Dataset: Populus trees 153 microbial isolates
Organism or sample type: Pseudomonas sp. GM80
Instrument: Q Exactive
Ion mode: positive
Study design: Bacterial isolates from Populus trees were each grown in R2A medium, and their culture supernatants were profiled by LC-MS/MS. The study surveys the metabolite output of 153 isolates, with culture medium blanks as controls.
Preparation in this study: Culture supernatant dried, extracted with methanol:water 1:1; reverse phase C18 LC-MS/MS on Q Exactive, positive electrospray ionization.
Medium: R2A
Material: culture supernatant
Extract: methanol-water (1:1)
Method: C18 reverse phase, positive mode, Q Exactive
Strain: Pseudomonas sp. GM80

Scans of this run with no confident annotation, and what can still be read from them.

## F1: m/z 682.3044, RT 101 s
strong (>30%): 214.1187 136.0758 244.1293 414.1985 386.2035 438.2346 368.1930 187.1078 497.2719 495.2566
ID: By mass alone: 136.0758 C8H10NO+. No formula scored well. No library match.

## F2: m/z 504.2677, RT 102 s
strong (>30%): 316.1505 [C13H22N3O6+] 189.1234 [C8H17N2O3+]
medium (5-30%): 245.1134 [C10H17N2O5+] 203.0663 [C7H11N2O5+] 213.1598 [C11H21N2O2+] 185.1649 [C10H21N2O+] 288.1555 [C12H22N3O5+] 129.1023 [C6H13N2O+] 317.1542 357.2500 [C17H33N4O4+]
ID: Best ion formula, uncertain: C21H38N5O9+. A better scan would help confirm this. Estimated probability 0.77.

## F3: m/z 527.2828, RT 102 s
strong (>30%): 357.1770 [C15H25N4O6+] 187.1077 [C8H15N2O3+] 127.0866 [C6H11N2O+]
medium (5-30%): 155.0815 [C7H11N2O2+] 438.2346 [C20H32N5O6+] 245.1133 [C10H17N2O5+] 410.2401 [C19H32N5O5+] 171.0766 [C7H11N2O3+] 244.1292 [C10H18N3O4+] 325.1507 [C14H21N4O5+]
ID: Likely formula C23H38N6O8 ([M+H]+, ion C23H39N6O8+). Class: Polypeptides. A better scan would help confirm this. Estimated probability 0.90.

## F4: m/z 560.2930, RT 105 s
strong (>30%): 199.1078 [C9H15N2O3+] 187.1443 [C9H19N2O2+] 282.1450 [C13H20N3O4+] 215.1392 [C10H19N2O3+] 284.1606 [C13H22N3O4+] 300.1556 [C13H22N3O5+] 171.1129 [C8H15N2O2+] 560.2926 [C24H42N5O10+ precursor] 446.2612 [C19H36N5O7+] 395.2292
ID: Likely formula C24H41N5O10 ([M+H]+, ion C24H42N5O10+). Estimated probability 0.76.

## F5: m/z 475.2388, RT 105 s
strong (>30%): 227.1028 [C10H15N2O4+] 245.0770 [C9H13N2O6+] 344.1455 [C14H22N3O7+] 215.1029 [C9H15N2O4+] 199.1078 [C9H15N2O3+] 316.1505 [C13H22N3O6+]
medium (5-30%): 217.0821 [C8H13N2O5+] 326.1711 [C15H24N3O5+] 376.1717 [C15H26N3O8+] 243.1341 [C11H19N2O4+]
ID: Best ion formula, uncertain: C20H35N4O9+. A better scan would help confirm this. Estimated probability 0.60.

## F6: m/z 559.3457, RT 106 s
strong (>30%): 559.3457 [C25H47N6O8+ precursor] 284.1608 [C13H22N3O4+] 446.2615 [C19H36N5O7+] 369.2499 541.3345 [C25H45N6O7+] 187.1443 [C9H19N2O2+] 199.1078 [C9H15N2O3+] 397.2445 [C19H33N4O5+] 145.0973 [C6H13N2O2+] 282.1451 [C13H20N3O4+]
ID: Best ion formula, uncertain: C25H47N6O8+. This ion alone may not settle the call. Estimated probability 0.58.

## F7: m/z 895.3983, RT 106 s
strong (>30%): 895.3975 [C38H59N10O13S+ precursor] 610.2652 286.1397 553.2441 741.3239
medium (5-30%): 571.2548 189.0870 [C7H13N2O4+] 127.0867 [C6H11N2O+] 343.1621 456.1911
ID: [M+H]+ of C38H58N10O13S; a weak lead is CSCCC(NC(=O)C1CCCN1C(=O)CNC(=O)C1CC(O)CN1C(=O)C1CCCN1C(=O)CN)C(=O)NCC(=O)N1CCCC1C(=O)N1CC(O)CC1C(=O)NCC(=O)O or something close to it. Estimated probability 0.51.
Chance of each structure for C38H58N10O13S [M+H]+: CSCCC(NC(=O)C1CCCN1C(=O)CNC(=O)C1CC(O)CN1C(=O)C1CCCN1C(=O)CN)C(=O)NCC(=O)N1CCCC1C(=O)N1CC(O)CC1C(=O)NCC(=O)O (0.27); CSCCC(NC(=O)CNC(=O)C1CCCN1C(=O)C1CC(O)CN1C(=O)CN)C(=O)N1CCCC1C(=O)NCC(=O)N1CC(O)CC1C(=O)N1CCCC1C(=O)NCC(=O)O (0.03); not listed (0.70)

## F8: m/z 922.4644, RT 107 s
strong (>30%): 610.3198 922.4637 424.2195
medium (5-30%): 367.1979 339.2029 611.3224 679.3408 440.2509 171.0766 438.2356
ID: By mass alone: 171.0766 C7H11N2O3+. No formula scored well. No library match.
